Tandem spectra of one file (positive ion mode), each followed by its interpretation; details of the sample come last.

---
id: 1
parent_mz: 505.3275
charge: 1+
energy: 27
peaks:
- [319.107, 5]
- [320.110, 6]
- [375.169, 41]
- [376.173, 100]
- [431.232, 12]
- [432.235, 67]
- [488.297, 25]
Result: Ion formula probably C29H47NO4P+. What was isolated is the M+1 isotope of that ion. RT 158 s.

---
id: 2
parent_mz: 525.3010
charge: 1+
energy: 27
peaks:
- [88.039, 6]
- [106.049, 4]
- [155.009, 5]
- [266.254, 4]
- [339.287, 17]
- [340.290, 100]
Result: The ion is C24H47NO9P+. What was isolated is the M+1 isotope of that ion. RT 155 s.

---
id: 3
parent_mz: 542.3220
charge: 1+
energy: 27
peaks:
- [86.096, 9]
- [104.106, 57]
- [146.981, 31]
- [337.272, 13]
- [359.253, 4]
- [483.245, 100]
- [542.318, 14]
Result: Likely formula C26H50NO7P ([M+Na]+, ion C26H50NNaO7P+). RT 156 s.
Peak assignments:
  m/z 542.318 C26H50NNaO7P+ precursor
  m/z 483.245 C23H41NaO7P+ (C3H9N lost)
  m/z 337.272 C21H37O3+
  m/z 146.981 C2H5NaO4P+
  m/z 104.106 C5H14NO+
  m/z 86.096 C5H12N+

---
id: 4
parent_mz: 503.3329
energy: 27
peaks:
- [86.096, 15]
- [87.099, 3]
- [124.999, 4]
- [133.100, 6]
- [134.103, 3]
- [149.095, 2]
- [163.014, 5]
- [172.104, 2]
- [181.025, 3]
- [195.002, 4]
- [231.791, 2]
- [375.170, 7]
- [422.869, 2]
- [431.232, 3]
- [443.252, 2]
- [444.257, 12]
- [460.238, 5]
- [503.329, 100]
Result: Ion formula probably C26H49NO6P+. What was isolated is the M+1 isotope of that ion. RT 152 s.

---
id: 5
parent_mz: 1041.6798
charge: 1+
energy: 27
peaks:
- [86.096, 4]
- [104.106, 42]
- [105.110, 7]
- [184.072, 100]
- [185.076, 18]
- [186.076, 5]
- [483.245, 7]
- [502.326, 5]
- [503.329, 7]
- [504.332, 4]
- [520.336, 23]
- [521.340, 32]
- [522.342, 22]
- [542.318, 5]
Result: Ion formula probably C52H101N2O14P2+. What was isolated is the M+2 isotope of that ion. RT 152 s.

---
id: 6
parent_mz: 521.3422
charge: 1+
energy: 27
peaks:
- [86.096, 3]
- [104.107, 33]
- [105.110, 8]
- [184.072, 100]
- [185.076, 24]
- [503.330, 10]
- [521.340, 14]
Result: Probably LPC 18:2, C26H50NO7P, as [M+H]+. What was isolated is the M+1 isotope of that ion. RT 157 s.

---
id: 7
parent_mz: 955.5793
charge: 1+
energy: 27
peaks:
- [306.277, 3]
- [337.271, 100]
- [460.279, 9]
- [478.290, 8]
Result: Ion formula probably C46H89N2O14P2+. RT 154 s.
Peak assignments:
  m/z 478.290 C23H45NO7P+
  m/z 460.279 C23H43NO6P+
  m/z 337.271 C21H37O3+

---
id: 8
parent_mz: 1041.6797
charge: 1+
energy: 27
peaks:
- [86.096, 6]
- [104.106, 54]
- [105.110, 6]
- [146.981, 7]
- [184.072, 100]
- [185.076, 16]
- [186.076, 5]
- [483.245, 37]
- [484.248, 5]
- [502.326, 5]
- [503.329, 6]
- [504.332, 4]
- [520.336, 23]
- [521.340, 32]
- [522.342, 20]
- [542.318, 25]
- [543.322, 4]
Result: Ion formula probably C52H101N2O14P2+. What was isolated is the M+2 isotope of that ion. RT 159 s.

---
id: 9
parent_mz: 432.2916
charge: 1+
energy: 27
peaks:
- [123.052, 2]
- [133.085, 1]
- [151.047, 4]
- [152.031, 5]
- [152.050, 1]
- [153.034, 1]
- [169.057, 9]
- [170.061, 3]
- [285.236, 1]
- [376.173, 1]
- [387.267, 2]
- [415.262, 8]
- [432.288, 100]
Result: Likely formula C23H40N2O4 ([M+Na]+, ion C23H40N2NaO4+). What was isolated is the M+1 isotope of that ion. RT 154 s.

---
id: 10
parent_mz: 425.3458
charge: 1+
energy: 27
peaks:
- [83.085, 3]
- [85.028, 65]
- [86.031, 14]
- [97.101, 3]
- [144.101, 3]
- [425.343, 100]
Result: The ion is C25H46NO4+. What was isolated is the M+1 isotope of that ion. RT 156 s.

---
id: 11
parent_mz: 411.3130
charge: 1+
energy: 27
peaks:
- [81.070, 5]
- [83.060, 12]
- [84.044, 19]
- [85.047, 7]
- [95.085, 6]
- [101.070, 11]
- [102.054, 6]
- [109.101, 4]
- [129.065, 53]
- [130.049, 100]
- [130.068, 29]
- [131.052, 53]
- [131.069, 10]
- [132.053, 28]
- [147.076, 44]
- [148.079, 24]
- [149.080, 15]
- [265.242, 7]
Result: Likely formula C23H40N2O4 ([M+H]+, ion C23H41N2O4+). What was isolated is the M+2 isotope of that ion. RT 154 s.

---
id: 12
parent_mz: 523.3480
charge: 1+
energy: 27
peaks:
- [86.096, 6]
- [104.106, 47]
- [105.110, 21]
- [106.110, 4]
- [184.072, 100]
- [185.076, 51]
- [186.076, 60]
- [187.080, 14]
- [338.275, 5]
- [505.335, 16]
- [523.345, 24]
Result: Mass differences fit H2O to 505.335. Low-mass fragments fit 104.106 C5H14NO+, 86.096 C5H12N+. Possible markers: 104.106 (choline). RT 158 s.

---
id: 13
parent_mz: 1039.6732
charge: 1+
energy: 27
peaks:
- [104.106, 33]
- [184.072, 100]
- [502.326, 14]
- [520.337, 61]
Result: Ion formula probably C52H101N2O14P2+. RT 152 s.
Peak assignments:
  m/z 502.326 C26H49NO6P+
  m/z 184.072 C5H15NO4P+
  m/z 104.106 C5H14NO+

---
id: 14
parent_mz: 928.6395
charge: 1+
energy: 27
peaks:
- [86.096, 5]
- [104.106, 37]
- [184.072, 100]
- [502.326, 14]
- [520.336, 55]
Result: Low-mass fragments fit 104.106 C5H14NO+, 86.096 C5H12N+. Possible markers: 104.106 (choline). RT 154 s.

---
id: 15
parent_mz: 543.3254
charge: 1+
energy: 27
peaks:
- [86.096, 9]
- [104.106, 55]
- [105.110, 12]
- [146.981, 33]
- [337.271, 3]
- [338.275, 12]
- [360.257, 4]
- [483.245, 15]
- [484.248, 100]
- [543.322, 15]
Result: The ion is C26H50NNaO7P+. What was isolated is the M+1 isotope of that ion. RT 156 s.

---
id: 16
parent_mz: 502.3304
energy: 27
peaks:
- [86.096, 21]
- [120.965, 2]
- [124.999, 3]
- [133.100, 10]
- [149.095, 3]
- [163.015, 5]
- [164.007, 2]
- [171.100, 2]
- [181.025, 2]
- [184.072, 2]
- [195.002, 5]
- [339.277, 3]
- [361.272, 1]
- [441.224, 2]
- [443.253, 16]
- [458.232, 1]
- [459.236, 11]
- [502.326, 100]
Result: Probably LPC 18:2, C26H50NO7P, as [M+H-H2O]+. RT 150 s.
Peak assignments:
  m/z 502.326 C26H49NO6P+ precursor
  m/z 443.253 C23H40O6P+ (C3H9N lost)
  m/z 361.272 C23H37O3+ (C3H12NO3P lost)
  m/z 184.072 C5H15NO4P+
  m/z 181.025 C5H10O5P+
  m/z 171.100 C9H15O3+
  m/z 163.015 C5H8O4P+
  m/z 149.095 C10H13O+
  m/z 133.100 C10H13+
  m/z 124.999 C2H6O4P+
  m/z 86.096 C5H12N+

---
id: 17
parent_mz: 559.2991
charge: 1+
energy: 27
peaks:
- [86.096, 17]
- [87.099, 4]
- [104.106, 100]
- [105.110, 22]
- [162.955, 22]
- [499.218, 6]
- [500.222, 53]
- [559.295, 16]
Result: Probably LPC 18:2, C26H50NO7P, as [M+K]+. What was isolated is the M+1 isotope of that ion. RT 155 s.

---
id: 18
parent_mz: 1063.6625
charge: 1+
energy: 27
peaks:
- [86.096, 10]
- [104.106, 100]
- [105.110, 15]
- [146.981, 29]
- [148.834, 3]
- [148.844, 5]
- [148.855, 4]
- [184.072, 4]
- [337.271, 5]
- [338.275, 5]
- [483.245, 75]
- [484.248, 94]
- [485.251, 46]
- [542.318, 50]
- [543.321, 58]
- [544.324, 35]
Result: Ion formula probably C52H100N2NaO14P2+. What was isolated is the M+2 isotope of that ion. RT 157 s.

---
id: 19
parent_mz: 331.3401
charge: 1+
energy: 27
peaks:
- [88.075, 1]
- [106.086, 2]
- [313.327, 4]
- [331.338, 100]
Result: The ion is C20H44NO2+. What was isolated is the M+1 isotope of that ion. RT 158 s.

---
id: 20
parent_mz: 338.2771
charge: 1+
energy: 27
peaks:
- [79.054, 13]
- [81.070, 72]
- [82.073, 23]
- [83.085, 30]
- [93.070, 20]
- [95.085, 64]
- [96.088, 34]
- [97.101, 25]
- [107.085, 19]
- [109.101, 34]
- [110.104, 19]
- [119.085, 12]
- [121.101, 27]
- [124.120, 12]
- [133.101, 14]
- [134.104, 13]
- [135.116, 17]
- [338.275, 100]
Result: Tentatively the lipid MG 18:2 (C21H38O4, [M+H-H2O]+). What was isolated is the M+1 isotope of that ion. RT 151 s.

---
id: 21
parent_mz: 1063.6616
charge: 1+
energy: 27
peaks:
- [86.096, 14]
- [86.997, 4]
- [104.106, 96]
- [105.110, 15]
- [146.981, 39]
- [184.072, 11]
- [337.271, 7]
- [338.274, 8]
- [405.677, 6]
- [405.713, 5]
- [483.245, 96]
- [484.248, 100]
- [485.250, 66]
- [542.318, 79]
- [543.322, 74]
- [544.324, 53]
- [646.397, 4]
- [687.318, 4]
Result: Ion formula probably C52H100N2NaO14P2+. What was isolated is the M+2 isotope of that ion. RT 149 s.

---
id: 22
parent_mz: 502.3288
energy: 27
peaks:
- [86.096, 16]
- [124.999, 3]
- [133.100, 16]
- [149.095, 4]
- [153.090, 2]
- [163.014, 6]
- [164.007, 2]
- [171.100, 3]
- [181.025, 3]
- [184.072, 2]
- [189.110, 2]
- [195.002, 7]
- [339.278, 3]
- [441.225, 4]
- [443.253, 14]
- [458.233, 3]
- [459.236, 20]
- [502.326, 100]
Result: Ion formula probably C26H49NO6P+. RT 158 s.
Peak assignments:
  m/z 502.326 C26H49NO6P+ precursor
  m/z 443.253 C23H40O6P+ (C3H9N lost)
  m/z 184.072 C5H15NO4P+
  m/z 181.025 C5H10O5P+
  m/z 171.100 C9H15O3+
  m/z 163.014 C5H8O4P+
  m/z 153.090 C9H13O2+
  m/z 149.095 C10H13O+
  m/z 133.100 C10H13+
  m/z 124.999 C2H6O4P+
  m/z 86.096 C5H12N+

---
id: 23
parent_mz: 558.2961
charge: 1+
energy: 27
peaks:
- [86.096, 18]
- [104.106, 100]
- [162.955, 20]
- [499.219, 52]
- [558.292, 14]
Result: Probably LPC 18:2, C26H50NO7P, as [M+K]+. RT 154 s.
Peak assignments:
  m/z 558.292 C26H50KNO7P+ precursor
  m/z 499.219 C23H41KO7P+ (C3H9N lost)
  m/z 162.955 C2H5KO4P+
  m/z 104.106 C5H14NO+
  m/z 86.096 C5H12N+

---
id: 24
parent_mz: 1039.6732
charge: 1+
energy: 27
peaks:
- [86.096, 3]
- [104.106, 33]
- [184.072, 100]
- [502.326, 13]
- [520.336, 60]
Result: Ion formula probably C52H101N2O14P2+. RT 159 s.
Peak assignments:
  m/z 502.326 C26H49NO6P+
  m/z 184.072 C5H15NO4P+
  m/z 104.106 C5H14NO+

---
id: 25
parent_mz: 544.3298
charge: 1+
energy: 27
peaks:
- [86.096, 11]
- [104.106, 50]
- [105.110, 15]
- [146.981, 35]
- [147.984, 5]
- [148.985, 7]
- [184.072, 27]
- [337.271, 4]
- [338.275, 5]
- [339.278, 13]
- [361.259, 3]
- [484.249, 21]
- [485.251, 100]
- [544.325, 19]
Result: Low-mass fragments fit 104.106 C5H14NO+, 86.096 C5H12N+. Possible markers: 104.106 (choline). RT 149 s.

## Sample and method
Sample origin: Helicoverpa armigera
Mass spectrometer: Thermo Fusion Tribrid Orbitrap
Study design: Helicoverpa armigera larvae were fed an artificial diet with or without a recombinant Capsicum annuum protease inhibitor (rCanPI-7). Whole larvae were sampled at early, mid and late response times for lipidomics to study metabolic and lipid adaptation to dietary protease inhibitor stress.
Method: positive mode
Medium: artificial diet
Treatment: artificial diet (control)
Time: mid response (12-24 h)
Material: whole larvae
Title: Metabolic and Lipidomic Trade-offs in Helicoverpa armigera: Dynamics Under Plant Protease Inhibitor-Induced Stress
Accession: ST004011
